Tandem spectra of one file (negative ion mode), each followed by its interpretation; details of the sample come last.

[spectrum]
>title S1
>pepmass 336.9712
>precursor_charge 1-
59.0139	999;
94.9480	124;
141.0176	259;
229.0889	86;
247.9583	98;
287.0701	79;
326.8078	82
Reads as salt cluster ion (C8H12O8NaK2-). This scan alone may not settle the call. Estimated probability 0.77. Retention 8.1 min. Energy setting: 77.

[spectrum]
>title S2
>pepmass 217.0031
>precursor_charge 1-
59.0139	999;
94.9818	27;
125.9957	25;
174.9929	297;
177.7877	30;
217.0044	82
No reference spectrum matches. Candidate ion formulas, none certain: C4H11O6P2- (score 0.29, explains 84%). Mass differences fit C2H2O to 174.9929. Retention 8.1 min. Energy setting: 77.

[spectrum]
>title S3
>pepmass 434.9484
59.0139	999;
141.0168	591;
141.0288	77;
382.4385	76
Reads as salt cluster ion (C8H15O12PNaK2-). Estimated probability 0.86. Retention 8.1 min. Energy setting: 77.

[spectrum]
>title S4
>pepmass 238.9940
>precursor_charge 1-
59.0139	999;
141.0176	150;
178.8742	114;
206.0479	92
Reads as salt cluster ion (C4H9O8PNa-). This scan alone may not settle the call. Estimated probability 0.95. Retention 8.1 min. Energy setting: 77.

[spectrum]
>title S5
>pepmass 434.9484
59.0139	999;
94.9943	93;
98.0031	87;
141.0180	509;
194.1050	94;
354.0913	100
Reads as salt cluster ion (C8H15O12PNaK2-). This scan alone may not settle the call. Estimated probability 0.85. Retention 8.1 min. Energy setting: 77.

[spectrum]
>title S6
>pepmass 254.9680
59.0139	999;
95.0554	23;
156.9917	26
Reads as salt cluster ion (C4H9O8PK-). Estimated probability 0.97. The spectrum may be mixed. Retention 8.1 min. Energy setting: 77.

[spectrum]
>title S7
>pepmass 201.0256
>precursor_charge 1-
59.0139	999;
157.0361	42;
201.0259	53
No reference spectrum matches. Candidate ion formulas, none certain: C5H13O4S2- (score 0.11, explains 58%). Retention 8.1 min. Energy setting: 77.

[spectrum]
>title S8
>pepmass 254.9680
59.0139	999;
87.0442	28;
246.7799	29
Reads as salt cluster ion (C6H9O6K2-). This scan alone may not settle the call. Estimated probability 0.95. Retention 8.2 min. Energy setting: 77.

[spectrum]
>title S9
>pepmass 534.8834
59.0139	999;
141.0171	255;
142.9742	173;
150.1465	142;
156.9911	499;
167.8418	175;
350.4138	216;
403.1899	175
Reads as salt cluster ion (C5H6O14F6P2Na3-). Estimated probability 0.84. Retention 8.1 min. Energy setting: 77.

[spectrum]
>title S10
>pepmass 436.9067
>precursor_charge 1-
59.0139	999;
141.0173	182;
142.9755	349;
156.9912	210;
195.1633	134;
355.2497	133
Reads as salt cluster ion (C5H7O14PNa5-). Estimated probability 0.85. Retention 8.2 min. Energy setting: 77.

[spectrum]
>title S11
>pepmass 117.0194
59.0140	24;
73.0296	999 <C3H5O2- (loss of CO2)>;
99.0088	104 <C4H3O3- (loss of H2O)>;
117.0195	300 <precursor>
Likely Succinic acid, O=C(O)CCC(=O)O (C4H6O4, [M-H]-). Estimated probability 0.78. Retention 8.1 min. Energy setting: 77.
Chance of each structure for C4H6O4 [M-H]-: 0.78 Succinic acid, O=C(O)CCC(=O)O; 0.22 other

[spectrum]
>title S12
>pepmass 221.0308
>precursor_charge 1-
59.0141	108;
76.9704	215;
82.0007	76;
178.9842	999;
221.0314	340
Likely inorganic or metal-containing ion. Estimated probability 0.80. Retention 8.1 min. Energy setting: 77.

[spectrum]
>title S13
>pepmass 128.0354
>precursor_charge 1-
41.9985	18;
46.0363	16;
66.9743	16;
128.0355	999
Composition C5H6NO3-; not identified further. Retention 8.0 min. Energy setting: 77.

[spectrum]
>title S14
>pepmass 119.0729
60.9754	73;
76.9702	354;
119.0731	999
Likely inorganic or metal-containing ion. Estimated probability 0.80. The spectrum may be mixed. Retention 8.1 min. Energy setting: 77.

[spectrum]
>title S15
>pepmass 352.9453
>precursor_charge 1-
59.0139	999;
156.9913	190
Reads as salt cluster ion (C6H12O10PK2-). Estimated probability 0.93. Retention 8.2 min. Energy setting: 77.

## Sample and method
Mass spectrometer: Thermo Orbitrap Exploris 240
Preparation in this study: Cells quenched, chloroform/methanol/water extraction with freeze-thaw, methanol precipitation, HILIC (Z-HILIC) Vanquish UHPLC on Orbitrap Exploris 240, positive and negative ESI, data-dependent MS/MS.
Run type: pooled QC
This injection: material: Bacterial cells
Study: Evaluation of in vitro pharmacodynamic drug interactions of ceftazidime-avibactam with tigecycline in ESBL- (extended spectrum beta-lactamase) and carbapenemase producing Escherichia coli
